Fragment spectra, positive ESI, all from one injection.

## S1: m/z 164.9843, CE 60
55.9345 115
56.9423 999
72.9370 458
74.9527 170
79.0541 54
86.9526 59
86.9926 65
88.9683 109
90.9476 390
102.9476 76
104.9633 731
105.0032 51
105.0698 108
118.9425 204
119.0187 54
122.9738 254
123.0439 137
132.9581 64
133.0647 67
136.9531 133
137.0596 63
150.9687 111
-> Likely inorganic or metal-containing ion. Eluted at 277 s.

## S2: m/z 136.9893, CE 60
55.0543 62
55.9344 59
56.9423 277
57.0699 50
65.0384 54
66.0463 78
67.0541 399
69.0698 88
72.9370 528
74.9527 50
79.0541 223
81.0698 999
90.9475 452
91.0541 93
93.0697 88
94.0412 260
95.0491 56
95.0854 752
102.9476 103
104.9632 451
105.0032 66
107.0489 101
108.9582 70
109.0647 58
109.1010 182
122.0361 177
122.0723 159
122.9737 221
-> Probably not a sample metabolite as such: iron adduct ion, FeC2H9O3+. The spectrum may be mixed. Eluted at 367 s.

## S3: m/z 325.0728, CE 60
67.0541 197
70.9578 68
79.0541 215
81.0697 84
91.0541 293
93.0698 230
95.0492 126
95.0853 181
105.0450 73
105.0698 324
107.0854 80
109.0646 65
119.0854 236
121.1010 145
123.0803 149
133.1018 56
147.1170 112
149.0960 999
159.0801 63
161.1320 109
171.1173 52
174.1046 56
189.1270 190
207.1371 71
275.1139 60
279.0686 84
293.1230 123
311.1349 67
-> Tentative formulas, best first: C15H17O6S+, score 0.53; C18H14ClN2O2+, score 0.26. The first would be C15H16O6S as [M+H]+. If C15H17O6S+: peaks explained: 149.0960 C10H13O+, 119.0854 C9H11+, 105.0698 C8H9+, 91.0541 C7H7+. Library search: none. Eluted at 306 s.

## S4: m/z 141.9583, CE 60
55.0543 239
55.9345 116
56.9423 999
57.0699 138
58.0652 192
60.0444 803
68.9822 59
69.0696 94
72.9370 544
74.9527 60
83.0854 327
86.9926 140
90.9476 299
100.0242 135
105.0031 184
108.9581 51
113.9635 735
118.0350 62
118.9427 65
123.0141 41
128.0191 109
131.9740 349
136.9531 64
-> Likely inorganic or metal-containing ion. Eluted at 318 s.

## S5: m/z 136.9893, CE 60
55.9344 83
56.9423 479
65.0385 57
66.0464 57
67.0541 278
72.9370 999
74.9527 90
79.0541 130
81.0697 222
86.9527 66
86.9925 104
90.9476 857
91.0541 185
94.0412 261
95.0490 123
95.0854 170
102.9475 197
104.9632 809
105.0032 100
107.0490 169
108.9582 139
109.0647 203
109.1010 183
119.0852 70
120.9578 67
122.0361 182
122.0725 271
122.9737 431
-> Likely inorganic or metal-containing ion. The spectrum may be mixed. Eluted at 329 s.

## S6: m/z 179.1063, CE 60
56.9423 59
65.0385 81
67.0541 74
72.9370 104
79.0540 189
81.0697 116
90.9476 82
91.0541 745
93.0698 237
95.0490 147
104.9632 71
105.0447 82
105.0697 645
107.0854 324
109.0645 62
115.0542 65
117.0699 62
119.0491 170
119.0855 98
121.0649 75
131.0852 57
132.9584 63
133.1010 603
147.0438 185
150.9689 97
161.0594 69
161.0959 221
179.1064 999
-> Losses from the precursor: H2O to 161.0959, CH2O2 to 133.1010, C2H4O2 to 119.0855. Fragments: 133.1010 C10H13+, 105.0697 C8H9+, 91.0541 C7H7+. C11H15O2+; most likely C11H14O2 as [M+H]+. No structure assigned. Eluted at 317 s.

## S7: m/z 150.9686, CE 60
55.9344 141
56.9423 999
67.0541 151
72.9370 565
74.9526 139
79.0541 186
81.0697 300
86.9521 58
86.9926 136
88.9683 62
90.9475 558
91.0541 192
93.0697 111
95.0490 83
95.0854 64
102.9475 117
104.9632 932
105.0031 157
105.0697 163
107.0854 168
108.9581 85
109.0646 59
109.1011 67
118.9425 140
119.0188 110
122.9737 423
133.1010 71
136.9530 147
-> Probably not a sample metabolite as such: iron adduct ion, FeC2H7O4+. The spectrum may be mixed. Eluted at 279 s.

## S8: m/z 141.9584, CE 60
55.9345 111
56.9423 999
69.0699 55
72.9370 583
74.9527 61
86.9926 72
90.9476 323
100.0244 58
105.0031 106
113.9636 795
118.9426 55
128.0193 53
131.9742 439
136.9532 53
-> Likely inorganic or metal-containing ion. Eluted at 278 s.

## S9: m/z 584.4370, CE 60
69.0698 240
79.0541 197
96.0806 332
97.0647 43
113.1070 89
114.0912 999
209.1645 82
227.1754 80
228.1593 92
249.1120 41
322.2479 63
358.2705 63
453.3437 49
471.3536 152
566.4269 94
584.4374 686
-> [M+H]+ of C30H57N5O6, probably NCCCCCC(=O)NCCCCCC(=O)NCCCCCC(=O)NCCCCCC(=O)NCCCCCC(=O)O. Likely class: Fatty Acyls. Eluted at 328 s.
Possible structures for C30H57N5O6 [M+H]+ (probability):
- NCCCCCC(=O)NCCCCCC(=O)NCCCCCC(=O)NCCCCCC(=O)NCCCCCC(=O)O: 0.77
- none of these: 0.23

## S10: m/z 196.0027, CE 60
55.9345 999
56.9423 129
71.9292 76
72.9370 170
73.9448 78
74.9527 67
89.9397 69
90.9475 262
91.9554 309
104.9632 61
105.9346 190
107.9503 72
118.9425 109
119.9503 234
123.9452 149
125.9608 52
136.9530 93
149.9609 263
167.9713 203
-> Likely inorganic or metal-containing ion. Eluted at 275 s.

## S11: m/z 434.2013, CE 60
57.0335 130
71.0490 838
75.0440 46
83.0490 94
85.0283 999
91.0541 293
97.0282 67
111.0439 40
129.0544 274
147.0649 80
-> [M+NH4]+ of C19H28O10; a weak lead is CC1OC(OC2C(OCc3ccccc3)OC(CO)C(O)C2O)C(O)C(O)C1O or something close to it. Eluted at 293 s.
Possible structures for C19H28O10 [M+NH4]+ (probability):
- hydrangeifolin I, CC1OC(OCC2OC(OCc3ccccc3)C(O)C(O)C2O)C(O)C(O)C1O: 0.15
- CC1OC(OC2C(OCc3ccccc3)OC(CO)C(O)C2O)C(O)C(O)C1O: 0.12
- none of these: 0.73

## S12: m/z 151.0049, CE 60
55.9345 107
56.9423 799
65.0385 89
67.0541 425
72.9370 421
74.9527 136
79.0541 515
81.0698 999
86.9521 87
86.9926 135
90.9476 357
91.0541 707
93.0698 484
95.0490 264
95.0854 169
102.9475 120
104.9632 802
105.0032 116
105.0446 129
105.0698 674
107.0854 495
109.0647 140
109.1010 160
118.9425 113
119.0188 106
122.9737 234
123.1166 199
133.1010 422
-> Likely inorganic or metal-containing ion. A better scan would help confirm this. The spectrum may be mixed. Eluted at 299 s.

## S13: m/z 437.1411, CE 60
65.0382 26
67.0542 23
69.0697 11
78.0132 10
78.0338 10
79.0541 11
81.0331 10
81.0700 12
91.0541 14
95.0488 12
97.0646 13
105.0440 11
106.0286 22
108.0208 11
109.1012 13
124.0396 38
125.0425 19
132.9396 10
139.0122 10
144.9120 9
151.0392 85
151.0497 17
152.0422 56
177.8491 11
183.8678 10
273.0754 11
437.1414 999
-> Fragments with one fitting formula: 124.0396 C6H6NO2+, 67.0542 C5H7+, 65.0382 C5H5+. Tentative formulas, best first: C17H21N6O8+, score 0.42. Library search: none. Eluted at 302 s.

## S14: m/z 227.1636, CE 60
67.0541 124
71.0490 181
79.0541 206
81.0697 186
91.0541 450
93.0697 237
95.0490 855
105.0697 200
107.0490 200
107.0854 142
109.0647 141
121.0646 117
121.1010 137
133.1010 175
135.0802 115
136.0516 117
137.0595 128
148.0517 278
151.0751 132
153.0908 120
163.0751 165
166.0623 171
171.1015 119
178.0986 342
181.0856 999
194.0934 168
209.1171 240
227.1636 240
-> Losses from the precursor: C4H8 to 171.1015. Peaks explained: 95.0490 C6H7O+, 93.0697 C7H9+, 91.0541 C7H7+. C13H23O3+; most likely C13H22O3 as [M+H]+. No structure assigned. Eluted at 360 s.

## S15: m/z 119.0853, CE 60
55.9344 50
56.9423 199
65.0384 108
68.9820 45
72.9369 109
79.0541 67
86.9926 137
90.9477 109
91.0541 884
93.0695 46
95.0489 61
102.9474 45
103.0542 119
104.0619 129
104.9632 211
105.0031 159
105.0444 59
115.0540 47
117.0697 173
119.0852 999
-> Losses from the precursor: C2H4 to 91.0541. Best ion formula, uncertain: C9H11+. The spectrum may be mixed. Eluted at 326 s.

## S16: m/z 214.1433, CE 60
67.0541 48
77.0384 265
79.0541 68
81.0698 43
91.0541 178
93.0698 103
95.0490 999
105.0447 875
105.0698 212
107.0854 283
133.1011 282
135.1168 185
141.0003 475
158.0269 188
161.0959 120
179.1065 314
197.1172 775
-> Losses from the precursor: NH3 to 197.1172, H2O + NH3 to 179.1065. Fragments: 197.1172 C11H17O3+, 179.1065 C11H15O2+, 133.1011 C10H13+, 107.0854 C8H11+, 95.0490 C6H7O+, 77.0384 C6H5+. C11H20NO3+; most likely C11H16O3 as [M+NH4]+. No structure assigned. Eluted at 318 s.
Possible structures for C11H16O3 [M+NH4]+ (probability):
- Loliolide, CC1(C)CC(O)CC2(C)OC(=O)C=C12: 0.44
- 8-hydroxy-5,5-dimethyl-4-oxatricyclo[5.2.1.02,6]decan-3-one, CC1(C)OC(=O)C2C3CC(O)C(C3)C21: 0.12
- none of these: 0.44

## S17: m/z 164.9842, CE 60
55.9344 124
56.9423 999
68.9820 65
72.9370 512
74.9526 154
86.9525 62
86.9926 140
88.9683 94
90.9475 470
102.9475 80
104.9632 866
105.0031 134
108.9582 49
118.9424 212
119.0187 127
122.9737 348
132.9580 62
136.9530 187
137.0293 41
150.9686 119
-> Likely inorganic or metal-containing ion. Eluted at 329 s.

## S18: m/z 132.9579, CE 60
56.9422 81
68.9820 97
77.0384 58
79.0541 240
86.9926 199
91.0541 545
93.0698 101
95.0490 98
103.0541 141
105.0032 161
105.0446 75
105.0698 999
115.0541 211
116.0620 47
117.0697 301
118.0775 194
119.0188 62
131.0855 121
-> No formula scored well. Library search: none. The spectrum may be mixed. Eluted at 359 s.

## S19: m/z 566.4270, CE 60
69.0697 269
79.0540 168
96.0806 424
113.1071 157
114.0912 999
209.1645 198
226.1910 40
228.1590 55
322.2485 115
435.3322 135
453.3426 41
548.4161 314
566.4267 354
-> Losses from the precursor: H2O to 548.4161. Best ion formula, uncertain: C30H56N5O5+. Eluted at 353 s.

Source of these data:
MS platform: Thermo Q Exactive Orbitrap
This injection: method: positive mode; run type: pooled QC; material: Plant; chromatography: Reversed phase; ACQUITY UPLC BEH C18 (100 x 2.1mm,1.7um)
Project: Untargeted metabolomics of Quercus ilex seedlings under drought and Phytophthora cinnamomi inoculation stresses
